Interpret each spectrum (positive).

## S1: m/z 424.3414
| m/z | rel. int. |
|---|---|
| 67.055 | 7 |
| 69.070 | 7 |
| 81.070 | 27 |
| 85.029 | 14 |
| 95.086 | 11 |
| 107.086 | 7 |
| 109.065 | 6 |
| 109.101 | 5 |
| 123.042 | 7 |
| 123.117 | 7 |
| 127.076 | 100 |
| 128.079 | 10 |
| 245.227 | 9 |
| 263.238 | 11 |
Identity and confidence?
Formula candidates: C25H46NO4+ 0.68. If C25H46NO4+: fragments: 263.238 C18H31O+, 245.227 C18H29+, 127.076 C7H11O2+, 123.117 C9H15+, 109.101 C8H13+, 109.065 C7H9O+, 107.086 C8H11+, 95.086 C7H11+, 85.029 C4H5O2+, 81.070 C6H9+, 69.070 C5H9+, 67.055 C5H7+. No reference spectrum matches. RT = 431 s

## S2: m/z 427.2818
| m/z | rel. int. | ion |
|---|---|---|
| 55.055 | 4 | C4H7+ |
| 69.070 | 11 | C5H9+ |
| 81.070 | 4 | C6H9+ |
| 83.086 | 6 | C6H11+ |
| 91.889 | 6 |  |
| 95.086 | 7 | C7H11+ |
| 149.096 | 4 | C10H13O+ |
| 151.076 | 3 | C9H11O2+ |
| 165.091 | 30 | C10H13O2+ |
| 166.094 | 4 |  |
| 189.164 | 4 | C14H21+ |
| 338.164 | 4 |  |
| 360.681 | 3 |  |
| 427.282 | 100 | C25H40NaO4+ precursor |
Annotation?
Tentative composition C25H40NaO4+. This ion alone may not settle the call. Confidence 0.81. RT = 414 s

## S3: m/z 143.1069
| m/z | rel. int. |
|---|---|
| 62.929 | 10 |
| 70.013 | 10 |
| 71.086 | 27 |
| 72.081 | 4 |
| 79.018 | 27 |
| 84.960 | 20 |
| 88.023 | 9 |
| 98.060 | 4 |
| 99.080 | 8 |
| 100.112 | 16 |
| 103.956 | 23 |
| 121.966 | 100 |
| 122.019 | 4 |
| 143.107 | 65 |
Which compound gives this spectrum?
Small ions: 99.080 C6H11O+, 71.086 C5H11+. No confident formula. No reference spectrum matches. RT = 324 s

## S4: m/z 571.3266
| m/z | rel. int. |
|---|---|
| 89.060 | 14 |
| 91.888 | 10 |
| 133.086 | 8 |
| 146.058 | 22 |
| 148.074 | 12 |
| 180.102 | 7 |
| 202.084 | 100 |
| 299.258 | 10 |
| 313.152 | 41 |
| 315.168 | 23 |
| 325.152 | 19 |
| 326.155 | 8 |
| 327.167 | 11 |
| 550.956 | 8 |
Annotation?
Small ions: 133.086 C6H13O3+, 89.060 C4H9O2+. No confident formula. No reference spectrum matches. RT = 296 s

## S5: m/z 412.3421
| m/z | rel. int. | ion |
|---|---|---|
| 67.055 | 27 | C5H7+ |
| 79.054 | 19 | C6H7+ |
| 81.070 | 42 | C6H9+ |
| 93.070 | 36 | C7H9+ |
| 95.085 | 38 | C7H11+ |
| 107.086 | 29 | C8H11+ |
| 109.101 | 24 | C8H13+ |
| 117.091 | 28 | C6H13O2+ |
| 121.101 | 31 | C9H13+ |
| 135.117 | 25 | C10H15+ |
| 149.133 | 17 | C11H17+ |
| 261.221 | 21 |  |
| 305.247 | 100 |  |
| 306.251 | 24 |  |
What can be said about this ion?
Tentative composition C24H46NO4+. Confidence 0.57. RT = 427 s

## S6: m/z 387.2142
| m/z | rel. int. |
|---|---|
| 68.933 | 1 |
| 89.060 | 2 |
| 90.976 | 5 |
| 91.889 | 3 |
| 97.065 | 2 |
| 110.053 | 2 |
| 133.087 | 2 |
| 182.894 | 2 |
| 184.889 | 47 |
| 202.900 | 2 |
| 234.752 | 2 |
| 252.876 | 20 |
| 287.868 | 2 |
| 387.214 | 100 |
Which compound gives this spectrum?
The ion is C21H32NaO5+. This ion alone may not settle the call. RT = 393 s

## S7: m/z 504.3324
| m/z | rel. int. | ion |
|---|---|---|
| 67.055 | 7 | C5H7+ |
| 81.070 | 8 | C6H9+ |
| 93.070 | 6 | C7H9+ |
| 105.034 | 22 | C7H5O+ |
| 105.070 | 7 | C8H9+ |
| 107.086 | 13 | C8H11+ |
| 119.086 | 8 | C9H11+ |
| 121.101 | 9 | C9H13+ |
| 135.117 | 6 | C10H15+ |
| 145.101 | 6 | C11H13+ |
| 149.060 | 100 | C9H9O2+ |
| 150.063 | 15 |  |
| 189.782 | 6 |  |
| 321.242 | 19 | C20H33O3+ |
What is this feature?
Tentative composition C29H46NO6+. Confidence 0.81. RT = 403 s

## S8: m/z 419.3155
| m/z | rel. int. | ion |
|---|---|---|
| 71.086 | 21 | C5H11+ |
| 80.948 | 24 |  |
| 81.070 | 48 | C6H9+ |
| 90.977 | 27 |  |
| 93.070 | 13 | C7H9+ |
| 95.086 | 44 | C7H11+ |
| 97.065 | 96 | C6H9O+ |
| 99.044 | 15 | C5H7O2+ |
| 123.081 | 64 | C8H11O+ |
| 141.091 | 100 | C8H13O2+ |
| 149.023 | 20 | C8H5O3+ |
| 216.923 | 20 |  |
| 261.221 | 31 | C18H29O+ |
| 284.814 | 15 |  |
Best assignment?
Tentative composition C26H43O4+. Confidence 0.88. RT = 420 s

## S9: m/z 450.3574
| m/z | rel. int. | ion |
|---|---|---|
| 71.086 | 6 | C5H11+ |
| 81.070 | 21 | C6H9+ |
| 89.060 | 6 |  |
| 95.085 | 30 | C7H11+ |
| 97.065 | 40 | C6H9O+ |
| 101.060 | 8 | C5H9O2+ |
| 105.070 | 6 | C8H9+ |
| 115.075 | 10 | C6H11O2+ |
| 123.081 | 51 | C8H11O+ |
| 141.091 | 100 | C8H13O2+ |
| 149.023 | 6 | C8H5O3+ |
| 155.107 | 15 | C9H15O2+ |
| 173.117 | 21 | C9H17O3+ |
| 239.149 | 9 |  |
What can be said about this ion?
Tentative composition C27H48NO4+. Class: Steroids and steroid derivatives. Confidence 0.84. RT = 414 s

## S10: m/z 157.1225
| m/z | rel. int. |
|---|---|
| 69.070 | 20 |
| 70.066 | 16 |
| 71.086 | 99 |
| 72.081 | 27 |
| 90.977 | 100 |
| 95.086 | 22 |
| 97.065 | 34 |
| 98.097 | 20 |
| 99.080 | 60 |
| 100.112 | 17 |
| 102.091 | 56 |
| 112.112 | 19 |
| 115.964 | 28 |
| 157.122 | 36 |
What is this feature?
Small ions: 112.112 C7H14N+, 102.091 C5H12NO+, 100.112 C6H14N+, 99.080 C6H11O+, 98.097 C6H12N+, 97.065 C6H9O+, 95.086 C7H11+, 71.086 C5H11+, 69.070 C5H9+. No confident formula. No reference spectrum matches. RT = 358 s

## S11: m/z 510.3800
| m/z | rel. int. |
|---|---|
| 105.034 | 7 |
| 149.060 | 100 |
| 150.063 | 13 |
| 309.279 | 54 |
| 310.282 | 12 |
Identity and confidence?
Formula candidates: C29H52NO6+ 0.19. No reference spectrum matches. RT = 423 s

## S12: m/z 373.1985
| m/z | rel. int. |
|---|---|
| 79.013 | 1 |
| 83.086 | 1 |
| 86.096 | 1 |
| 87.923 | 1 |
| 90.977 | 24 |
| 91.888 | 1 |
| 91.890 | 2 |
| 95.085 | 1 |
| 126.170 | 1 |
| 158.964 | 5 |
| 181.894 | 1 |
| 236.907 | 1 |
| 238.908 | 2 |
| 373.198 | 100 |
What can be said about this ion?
The ion is C20H30NaO5+. This ion alone may not settle the call. RT = 378 s

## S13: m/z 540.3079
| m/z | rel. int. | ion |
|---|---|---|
| 64.978 | 6 |  |
| 86.097 | 18 | C5H12N+ |
| 89.060 | 17 |  |
| 91.889 | 7 |  |
| 104.107 | 100 | C5H14NO+ |
| 105.111 | 8 |  |
| 109.101 | 8 | C8H13+ |
| 133.086 | 16 |  |
| 133.101 | 6 | C10H13+ |
| 146.982 | 13 | C2H5NaO4P+ |
| 197.191 | 14 | C13H25O+ |
| 200.953 | 8 |  |
| 327.201 | 9 |  |
| 481.234 | 22 | C23H39NaO7P+ (C3H9N lost) |
Identity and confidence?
A weak lead: LPC 18:3, C26H48NO7P, [M+Na]+. This ion alone may not settle the call. Confidence 0.68. RT = 292 s

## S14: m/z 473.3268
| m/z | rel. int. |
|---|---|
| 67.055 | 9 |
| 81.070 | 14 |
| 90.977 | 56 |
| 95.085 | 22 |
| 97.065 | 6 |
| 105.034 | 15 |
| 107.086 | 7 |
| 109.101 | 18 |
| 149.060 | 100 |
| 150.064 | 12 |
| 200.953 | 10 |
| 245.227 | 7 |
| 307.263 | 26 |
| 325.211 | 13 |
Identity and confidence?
Small ions: 109.101 C8H13+, 107.086 C8H11+, 97.065 C6H9O+, 95.085 C7H11+, 81.070 C6H9+, 67.055 C5H7+. No confident formula. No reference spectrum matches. RT = 407 s

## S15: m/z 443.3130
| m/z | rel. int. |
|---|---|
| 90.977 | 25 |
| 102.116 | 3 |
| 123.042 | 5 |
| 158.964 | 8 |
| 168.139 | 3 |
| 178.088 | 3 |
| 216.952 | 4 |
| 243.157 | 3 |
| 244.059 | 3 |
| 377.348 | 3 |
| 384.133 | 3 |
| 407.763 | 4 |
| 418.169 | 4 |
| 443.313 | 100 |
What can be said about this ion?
The ion is C26H44NaO4+. This ion alone may not settle the call. RT = 437 s

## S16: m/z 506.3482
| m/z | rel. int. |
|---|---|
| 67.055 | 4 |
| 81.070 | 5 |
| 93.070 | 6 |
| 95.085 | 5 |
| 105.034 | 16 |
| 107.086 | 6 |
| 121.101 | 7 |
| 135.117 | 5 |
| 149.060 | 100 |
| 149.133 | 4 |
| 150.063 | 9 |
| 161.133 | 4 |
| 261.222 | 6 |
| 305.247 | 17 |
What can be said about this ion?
Formula candidates: C29H48NO6+ 0.61. If C29H48NO6+: main product ions: 305.247 C20H33O2+, 261.222 C18H29O+, 149.133 C11H17+, 149.060 C9H9O2+, 135.117 C10H15+, 121.101 C9H13+, 107.086 C8H11+, 105.034 C7H5O+, 95.085 C7H11+, 93.070 C7H9+, 81.070 C6H9+. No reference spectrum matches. RT = 391 s

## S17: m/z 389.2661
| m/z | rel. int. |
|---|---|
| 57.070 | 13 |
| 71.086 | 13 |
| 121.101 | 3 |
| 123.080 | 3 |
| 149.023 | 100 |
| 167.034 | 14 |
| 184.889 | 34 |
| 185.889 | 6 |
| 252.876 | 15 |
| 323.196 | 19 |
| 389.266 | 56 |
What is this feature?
Small ions: 167.034 C8H7O4+, 71.086 C5H11+, 57.070 C4H9+. No confident formula. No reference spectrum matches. RT = 388 s

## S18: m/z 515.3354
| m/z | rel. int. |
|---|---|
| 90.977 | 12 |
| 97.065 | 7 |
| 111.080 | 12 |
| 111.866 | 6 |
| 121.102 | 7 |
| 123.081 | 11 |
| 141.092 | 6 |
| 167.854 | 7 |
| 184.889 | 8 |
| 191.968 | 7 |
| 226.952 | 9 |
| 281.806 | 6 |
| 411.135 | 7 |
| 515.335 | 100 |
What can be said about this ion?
The ion is C29H48NaO6+. This ion alone may not settle the call. RT = 423 s

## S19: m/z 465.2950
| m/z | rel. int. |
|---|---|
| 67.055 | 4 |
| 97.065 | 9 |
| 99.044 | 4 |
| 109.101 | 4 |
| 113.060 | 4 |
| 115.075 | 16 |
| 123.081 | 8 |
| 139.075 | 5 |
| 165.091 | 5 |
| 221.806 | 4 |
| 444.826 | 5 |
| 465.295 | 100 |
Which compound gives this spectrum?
Small ions: 139.075 C8H11O2+, 123.081 C8H11O+, 115.075 C6H11O2+, 113.060 C6H9O2+, 109.101 C8H13+, 99.044 C5H7O2+, 97.065 C6H9O+, 67.055 C5H7+. Formula candidates: C25H41N2O6+ 0.23. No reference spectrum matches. RT = 426 s

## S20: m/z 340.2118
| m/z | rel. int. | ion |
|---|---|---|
| 105.034 | 6 | C7H5O+ benzoyl |
| 149.060 | 100 | C9H9O2+ |
| 150.063 | 11 |  |
| 157.122 | 91 | C9H17O2+ |
| 158.126 | 10 |  |
| 277.216 | 4 |  |
| 301.141 | 6 |  |
| 323.273 | 6 |  |
What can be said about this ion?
[M+NH4]+ of C18H26O5, probably 2-(2-heptanoyloxyethoxy)ethyl benzoate, CCCCCCC(=O)OCCOCCOC(=O)c1ccccc1. Class: Benzene and substituted derivatives. Confidence 0.79. RT = 345 s.
Chance of each structure for C18H26O5 [M+NH4]+: 2-(2-heptanoyloxyethoxy)ethyl benzoate, CCCCCCC(=O)OCCOCCOC(=O)c1ccccc1, p=0.79; not listed, p=0.21
